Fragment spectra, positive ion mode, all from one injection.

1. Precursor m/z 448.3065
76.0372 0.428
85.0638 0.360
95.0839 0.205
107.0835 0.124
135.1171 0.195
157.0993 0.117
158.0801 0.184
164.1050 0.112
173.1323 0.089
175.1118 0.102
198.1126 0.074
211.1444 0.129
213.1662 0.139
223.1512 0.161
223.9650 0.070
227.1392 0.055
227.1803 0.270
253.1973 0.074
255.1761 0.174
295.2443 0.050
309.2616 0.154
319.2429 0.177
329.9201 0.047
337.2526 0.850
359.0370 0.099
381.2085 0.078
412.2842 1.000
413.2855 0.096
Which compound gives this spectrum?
Ion formula C26H42NO5+; adduct and structure open. Retention 299 s.

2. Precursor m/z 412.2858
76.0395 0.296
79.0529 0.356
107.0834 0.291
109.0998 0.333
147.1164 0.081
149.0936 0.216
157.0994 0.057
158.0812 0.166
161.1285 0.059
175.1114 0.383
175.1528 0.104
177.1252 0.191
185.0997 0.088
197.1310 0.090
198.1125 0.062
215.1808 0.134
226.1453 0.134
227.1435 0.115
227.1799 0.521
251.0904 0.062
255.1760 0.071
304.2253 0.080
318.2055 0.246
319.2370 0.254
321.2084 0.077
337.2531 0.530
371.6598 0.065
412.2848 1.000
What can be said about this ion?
Fragments with one fitting formula: 157.0994 C12H13+, 147.1164 C11H15+, 109.0998 C8H13+, 79.0529 C6H7+, 76.0395 C2H6NO2+. No confident formula. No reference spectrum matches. Retention 301 s.

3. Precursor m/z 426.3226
79.0548 0.197
81.0694 0.423 <C6H9+>
83.0856 0.600 <C6H11+>
95.0835 0.705
97.0643 0.210 <C6H9O+>
105.0690 0.967 <C8H9+>
109.1027 0.302
121.0981 0.377
133.0995 0.407 <C10H13+>
135.1173 0.261
145.0995 0.543 <C11H13+>
147.1147 0.459
157.1003 0.189 <C12H13+>
159.1161 0.748 <C12H15+>
163.1112 0.207 <C11H15O+>
183.1180 0.611
185.1306 0.794 <C14H17+>
187.1474 0.317 <C14H19+>
199.1491 0.274
201.1632 0.379 <C15H21+>
213.1622 0.652 <C16H21+>
215.1801 0.234
223.1460 0.210 <C17H19+>
227.1781 1.000 <C17H23+>
239.1798 0.397
245.1510 0.240
287.1998 0.449
355.2628 0.235 <C24H35O2+ (H9NO3 lost)>
Best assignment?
[M+NH4]+ of C24H40O5; a weak lead is cholic acid, CC(CCC(=O)O)C1CCC2C3C(O)CC4CC(O)CCC4(C)C3CC(O)C12C or something close to it. Class: Steroids and steroid derivatives. Estimated probability 0.56. Retention 334 s.
Possible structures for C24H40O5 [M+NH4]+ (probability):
- cholic acid, CC(CCC(=O)O)C1CCC2C3C(O)CC4CC(O)CCC4(C)C3CC(O)C12C 26%
- COC(=O)CCC(C)C1CCC2C3C(O)CC4CC(O)CCC4(C)C3CCC12O 15%
- CC(CCC(=O)O)C1(O)CCC2C3C(O)CC4CC(O)CCC4(C)C3CCC21C 7%
- none of these 52%

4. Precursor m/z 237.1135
42.0328 0.040
81.0697 0.021
103.0527 0.016
109.0993 0.021
129.0315 0.021
131.0496 0.026
133.0630 0.027
145.0641 0.024
147.0430 0.033
158.0343 0.015
158.0721 0.037
159.0424 0.026
163.0775 0.028
173.0588 0.027
175.0392 0.064
176.0459 0.117 <C10H8O3+•>
179.0538 0.018
188.0810 0.049
190.0624 1.000
191.0694 0.665 <C11H11O3+ (C2H6O lost)>
191.0980 0.022
201.0907 0.086 <C13H13O2+ (2 H2O lost)>
215.0930 0.010
219.1013 0.614 <C13H15O3+ (H2O lost)>
237.1116 0.077 <C13H17O4+ precursor>
Identity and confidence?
Ion C13H17O4+, likely [M+H]+ of C13H16O4; structure open. Estimated probability 0.94. Retention 336 s.

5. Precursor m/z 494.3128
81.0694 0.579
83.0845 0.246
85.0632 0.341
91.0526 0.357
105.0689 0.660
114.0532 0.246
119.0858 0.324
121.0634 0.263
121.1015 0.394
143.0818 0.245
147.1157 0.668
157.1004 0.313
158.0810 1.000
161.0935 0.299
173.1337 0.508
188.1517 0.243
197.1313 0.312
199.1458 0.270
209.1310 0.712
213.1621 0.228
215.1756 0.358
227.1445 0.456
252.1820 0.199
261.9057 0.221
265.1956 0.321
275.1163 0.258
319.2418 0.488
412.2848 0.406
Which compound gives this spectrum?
Tentative composition C27H44NO7+. Retention 345 s.

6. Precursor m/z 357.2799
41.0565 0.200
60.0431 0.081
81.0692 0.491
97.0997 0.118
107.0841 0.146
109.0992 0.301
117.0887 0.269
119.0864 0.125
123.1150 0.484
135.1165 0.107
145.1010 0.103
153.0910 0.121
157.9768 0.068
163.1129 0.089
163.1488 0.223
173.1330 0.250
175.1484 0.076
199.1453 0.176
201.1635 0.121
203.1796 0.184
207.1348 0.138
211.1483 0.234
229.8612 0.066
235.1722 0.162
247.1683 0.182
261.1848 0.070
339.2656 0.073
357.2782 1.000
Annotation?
Tentative composition C24H37O2+. Retention 391 s.

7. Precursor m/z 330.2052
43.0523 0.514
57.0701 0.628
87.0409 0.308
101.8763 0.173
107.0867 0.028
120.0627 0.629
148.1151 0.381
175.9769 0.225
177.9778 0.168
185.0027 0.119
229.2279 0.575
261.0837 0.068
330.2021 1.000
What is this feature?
Ion formula C18H29NNaO3+; adduct and structure open. This ion alone may not settle the call. Retention 401 s.

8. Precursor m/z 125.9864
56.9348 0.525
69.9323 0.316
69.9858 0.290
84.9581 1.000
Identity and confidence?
Reads as inorganic or metal-containing ion. Estimated probability 0.65. Retention 429 s.

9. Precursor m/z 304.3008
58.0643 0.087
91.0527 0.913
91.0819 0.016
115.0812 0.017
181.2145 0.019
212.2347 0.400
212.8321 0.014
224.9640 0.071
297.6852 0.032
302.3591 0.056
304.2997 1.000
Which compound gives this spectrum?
Ion formula C21H38N+; adduct and structure open. A better scan would help confirm this. Much of the strong signal is not assigned to this ion. Retention 446 s.

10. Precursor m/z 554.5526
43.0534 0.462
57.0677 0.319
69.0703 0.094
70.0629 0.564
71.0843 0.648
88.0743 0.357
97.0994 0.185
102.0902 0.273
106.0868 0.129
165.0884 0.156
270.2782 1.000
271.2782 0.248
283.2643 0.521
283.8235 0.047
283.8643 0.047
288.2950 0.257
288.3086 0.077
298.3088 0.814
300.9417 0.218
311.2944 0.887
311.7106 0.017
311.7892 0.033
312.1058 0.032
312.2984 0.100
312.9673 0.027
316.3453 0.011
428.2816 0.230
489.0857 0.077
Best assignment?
Fragments with one fitting formula: 88.0743 C4H10NO+, 71.0843 C5H11+, 69.0703 C5H9+, 43.0534 C3H7+. No confident formula. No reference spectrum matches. Retention 462 s.

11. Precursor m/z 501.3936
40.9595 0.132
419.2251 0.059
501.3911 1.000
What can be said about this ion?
Tentative composition C30H54NaO4+. This ion alone may not settle the call. Retention 469 s.

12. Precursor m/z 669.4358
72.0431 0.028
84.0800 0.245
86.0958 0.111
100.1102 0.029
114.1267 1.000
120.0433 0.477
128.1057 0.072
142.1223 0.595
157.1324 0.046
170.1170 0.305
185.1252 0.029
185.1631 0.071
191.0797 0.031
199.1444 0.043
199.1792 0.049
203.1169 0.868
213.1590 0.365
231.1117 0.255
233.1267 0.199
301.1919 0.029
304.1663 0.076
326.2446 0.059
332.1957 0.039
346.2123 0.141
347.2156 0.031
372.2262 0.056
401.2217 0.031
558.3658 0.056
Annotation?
Fragments with one fitting formula: 170.1170 C9H16NO2+, 142.1223 C8H16NO+, 114.1267 C7H16N+, 86.0958 C5H12N+, 84.0800 C5H10N+. Possible markers: 84.0800 (lysine or pipecolate immonium). Formula candidates: C35H61N2O10+ (98% of fragment height). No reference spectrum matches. Retention 473 s.

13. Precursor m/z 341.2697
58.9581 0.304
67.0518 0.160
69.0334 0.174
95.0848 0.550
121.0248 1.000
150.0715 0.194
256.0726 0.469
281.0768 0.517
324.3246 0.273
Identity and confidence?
Fragments with one fitting formula: 95.0848 C7H11+, 69.0334 C4H5O+. No confident formula. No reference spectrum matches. Retention 478 s.

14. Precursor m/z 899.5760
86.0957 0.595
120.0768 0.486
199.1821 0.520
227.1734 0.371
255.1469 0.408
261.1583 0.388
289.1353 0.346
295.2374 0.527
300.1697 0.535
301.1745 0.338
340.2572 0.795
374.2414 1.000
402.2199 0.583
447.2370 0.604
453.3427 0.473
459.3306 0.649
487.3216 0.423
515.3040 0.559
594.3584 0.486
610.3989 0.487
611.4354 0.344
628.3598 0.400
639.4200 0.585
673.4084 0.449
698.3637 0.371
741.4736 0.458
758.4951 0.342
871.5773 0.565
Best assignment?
Fragments with one fitting formula: 86.0957 C5H12N+. Possible markers: 86.0957 (leucine or isoleucine immonium). No confident formula. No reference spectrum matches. Retention 483 s.

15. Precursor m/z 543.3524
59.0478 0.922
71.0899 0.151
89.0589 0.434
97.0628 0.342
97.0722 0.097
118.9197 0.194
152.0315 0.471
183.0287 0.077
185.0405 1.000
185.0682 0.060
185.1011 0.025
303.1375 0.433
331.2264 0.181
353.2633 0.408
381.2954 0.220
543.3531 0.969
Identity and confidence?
Mass differences fit C6H10O5 to 381.2954. Fragments with one fitting formula: 89.0589 C4H9O2+. Possible markers: 89.0589 (polyethylene glycol unit). No confident formula. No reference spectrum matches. Retention 495 s.

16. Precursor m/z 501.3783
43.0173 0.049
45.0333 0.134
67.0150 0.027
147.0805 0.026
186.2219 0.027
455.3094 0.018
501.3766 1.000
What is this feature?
Fragments with one fitting formula: 45.0333 C2H5O+, 43.0173 C2H3O+. No confident formula. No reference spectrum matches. Retention 508 s.

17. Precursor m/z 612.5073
57.0694 0.074 <C4H9+>
59.0481 0.045 <C3H7O+>
71.0845 0.032 <C5H11+>
85.1010 0.052 <C6H13+>
89.0585 0.106
117.0882 0.080
131.1048 0.060
135.1000 0.026 <C6H15O3+>
149.1151 0.043
157.8981 0.013
175.1297 0.023
176.1340 0.018
221.1365 0.022
257.2469 0.063 <C16H33O2+>
330.7398 0.022
331.2808 0.021 <C19H39O4+>
337.1889 0.023
345.1190 0.018
359.3241 0.016
363.3071 0.044 <C20H43O5+>
403.3430 0.028
461.3846 0.031
595.4771 0.230 <C32H67O9+ (NH3 lost)>
596.4868 0.013
600.6895 0.008
607.0980 0.031
609.1148 0.014
612.5039 1.000 <C32H70NO9+ precursor>
Best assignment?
Tentative composition C32H70NO9+. Estimated probability 0.58. Retention 532 s.
Possible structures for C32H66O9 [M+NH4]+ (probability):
- CCCCCCCCCCCCCCCCOCCOCCOCCOCCOCCOCCOCCOCCO 39%
- none of these 61%

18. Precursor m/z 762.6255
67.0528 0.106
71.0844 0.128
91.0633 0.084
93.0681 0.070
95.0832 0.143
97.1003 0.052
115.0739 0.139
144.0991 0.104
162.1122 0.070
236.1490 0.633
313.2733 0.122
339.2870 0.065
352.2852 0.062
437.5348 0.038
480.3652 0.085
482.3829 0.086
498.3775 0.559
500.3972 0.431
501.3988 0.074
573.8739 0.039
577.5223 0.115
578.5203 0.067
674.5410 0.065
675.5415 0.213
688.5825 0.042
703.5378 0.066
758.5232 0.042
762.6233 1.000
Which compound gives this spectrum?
Fragments with one fitting formula: 162.1122 C7H16NO3+, 97.1003 C7H13+, 71.0844 C5H11+. No confident formula. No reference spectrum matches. Retention 540 s.

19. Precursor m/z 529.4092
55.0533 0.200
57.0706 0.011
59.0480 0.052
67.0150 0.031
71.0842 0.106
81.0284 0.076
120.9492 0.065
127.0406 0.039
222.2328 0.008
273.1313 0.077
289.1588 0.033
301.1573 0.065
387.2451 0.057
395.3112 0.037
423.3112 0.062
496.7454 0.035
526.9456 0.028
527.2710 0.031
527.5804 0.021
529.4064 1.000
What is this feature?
Fragments with one fitting formula: 71.0842 C5H11+, 59.0480 C3H7O+, 55.0533 C4H7+. No confident formula. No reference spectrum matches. Retention 541 s.

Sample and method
Sample origin: Aspergillus christenseniae
Instrument: 6545 Q-TOF LC/MS
Strain: IBT 22043
Setting: agar plate screening
Medium: malt extract autolysate agar
Data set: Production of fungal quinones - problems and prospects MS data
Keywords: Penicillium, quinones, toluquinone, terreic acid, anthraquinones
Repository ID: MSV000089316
